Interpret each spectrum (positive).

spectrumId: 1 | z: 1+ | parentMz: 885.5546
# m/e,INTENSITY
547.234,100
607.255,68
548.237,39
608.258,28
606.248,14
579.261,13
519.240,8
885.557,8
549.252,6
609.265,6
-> C55H73N4O6+; most likely C55H72N4O6 as [M+H]+. No structure assigned. Likely class: Tetrapyrroles and derivatives. (p = 0.88). Retention 7.0 min.
Peaks:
  m/z 519.240 C32H31N4O3+
  m/z 547.234 C33H31N4O4+
  m/z 549.252 C33H33N4O4+
  m/z 579.261 C34H35N4O5+
  m/z 606.248 C35H34N4O6+•
  m/z 607.255 C35H35N4O6+
  m/z 885.557 precursor
Ranked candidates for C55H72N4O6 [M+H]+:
  C=CC1=C(C)C2=NC1=CC1=NC(=C(CC)C1=CO)C=c1[nH]c3c(c1C)C(=O)C(C(=O)OC)C=3C1=NC(=C2)C(C)C1CCC(=O)OCC=C(C)CCCC(C)CCCC(C)CCCC(C)C 0.30
  C=CC1=C(C)C2=NC1=CC1=NC(=CC3=NC4=C(C5=NC(=C2)C(C)C5CCC(=O)OCC=C(C)CCCC(C)CCCC(C)CCCC(C)C)C(O)(C(=O)OC)C(=O)C4=C3C)C(CC)=C1C 0.07
  C=CC1=C2C=C3N=C(C=c4[nH]c5c(c4C)C(=O)C(C(=O)OC)C=5C4=NC(=CC(=N2)C1=CO)C(C)C4CCC(=O)OCC=C(C)CCCC(C)CCCC(C)CCCC(C)C)C(CC)=C3C 0.04
  not listed 0.59

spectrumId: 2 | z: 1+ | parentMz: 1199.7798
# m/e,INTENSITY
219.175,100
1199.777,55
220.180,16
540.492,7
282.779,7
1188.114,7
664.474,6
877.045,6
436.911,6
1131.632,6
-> [M+Na]+ of C73H108O12, probably Antioxidant 1010, CC(C)(C)c1cc(CCC(=O)OCC(COC(=O)CCc2cc(C(C)(C)C)c(O)c(C(C)(C)C)c2)(COC(=O)CCc2cc(C(C)(C)C)c(O)c(C(C)(C)C)c2)COC(=O)CCc2cc(C(C)(C)C)c(O)c(C(C)(C)C)c2)cc(C(C)(C)C)c1O. A better scan would help confirm this. (p = 0.86). Retention 6.9 min.
Peaks:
  m/z 219.175 C15H23O+
  m/z 1199.777 precursor
Ranked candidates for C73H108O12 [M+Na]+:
  Antioxidant 1010, CC(C)(C)c1cc(CCC(=O)OCC(COC(=O)CCc2cc(C(C)(C)C)c(O)c(C(C)(C)C)c2)(COC(=O)CCc2cc(C(C)(C)C)c(O)c(C(C)(C)C)c2)COC(=O)CCc2cc(C(C)(C)C)c(O)c(C(C)(C)C)c2)cc(C(C)(C)C)c1O 0.86
  not listed 0.14

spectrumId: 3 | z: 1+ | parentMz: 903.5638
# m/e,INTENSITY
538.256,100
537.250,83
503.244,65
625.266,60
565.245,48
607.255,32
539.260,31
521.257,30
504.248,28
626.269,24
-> C55H75N4O7+; most likely C55H74N4O7 as [M+H]+. No structure assigned. Likely class: Tetrapyrroles and derivatives. A better scan would help confirm this. (p = 0.71). Retention 7.0 min.
Peaks:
  m/z 521.257 C32H33N4O3+
  m/z 537.250 C32H33N4O4+
  m/z 538.256 C29H36N3O7+
  m/z 565.245 C33H33N4O5+
  m/z 607.255 C35H35N4O6+
  m/z 625.266 C35H37N4O7+
Ranked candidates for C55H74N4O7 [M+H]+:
  C=Cc1c(C)c2cc3nc(c4c5nc(cc6[nH]c(cc1[nH]2)c(C)c6CC)C(C)=C5C(=O)OC4(O)C(=O)OC)C(CCC(=O)OCC=C(C)CCCC(C)CCCC(C)CCCC(C)C)C3C 0.07
  CCC1=C(C)C2=NC1=CC1=C(C)C3=C(O)C(O)(C(=O)OC)C(=C4NC(=CC5=NC(=C2)C(C(C)=O)=C5C)C(C)C4CCC(=O)OCC=C(C)CCCC(C)CCCC(C)CCCC(C)C)C3=N1 0.04
  not listed 0.89

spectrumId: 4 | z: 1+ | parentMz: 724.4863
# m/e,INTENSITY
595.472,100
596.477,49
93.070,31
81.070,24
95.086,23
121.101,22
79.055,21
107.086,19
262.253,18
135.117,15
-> Best ion formula, uncertain: C38H72NNaO8P+. This ion alone may not settle the call. (p = 0.64). Retention 7.0 min.
Peaks:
  m/z 79.055 C6H7+
  m/z 81.070 C6H9+
  m/z 93.070 C7H9+
  m/z 95.086 C7H11+
  m/z 107.086 C8H11+
  m/z 121.101 C9H13+
  m/z 135.117 C10H15+
  m/z 262.253 C18H32N+

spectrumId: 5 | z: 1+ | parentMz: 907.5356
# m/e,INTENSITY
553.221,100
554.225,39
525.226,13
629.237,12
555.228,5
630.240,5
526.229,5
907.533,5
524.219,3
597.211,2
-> Best ion formula, uncertain: C55H72N4NaO6+. (p = 0.51). Retention 6.9 min.
Ranked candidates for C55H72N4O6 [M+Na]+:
  Pheophytin-b, C=Cc1c(C)c2cc3nc(c4c5[nH]c(cc6nc(cc1[nH]2)C(C=O)=C6CC)c(C)c5C(=O)C4C(=O)OC)C(CCC(=O)OCC=C(C)CCCC(C)CCCC(C)CCCC(C)C)C3C 0.13
  not listed 0.87

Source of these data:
Source: Zea mays with Bacillus subtilis
MS platform: Q-Exactive
Preparation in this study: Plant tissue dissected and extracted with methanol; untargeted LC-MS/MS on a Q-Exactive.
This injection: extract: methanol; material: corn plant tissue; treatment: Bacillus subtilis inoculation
Study: Corn-Bacillus Interaction V
Repository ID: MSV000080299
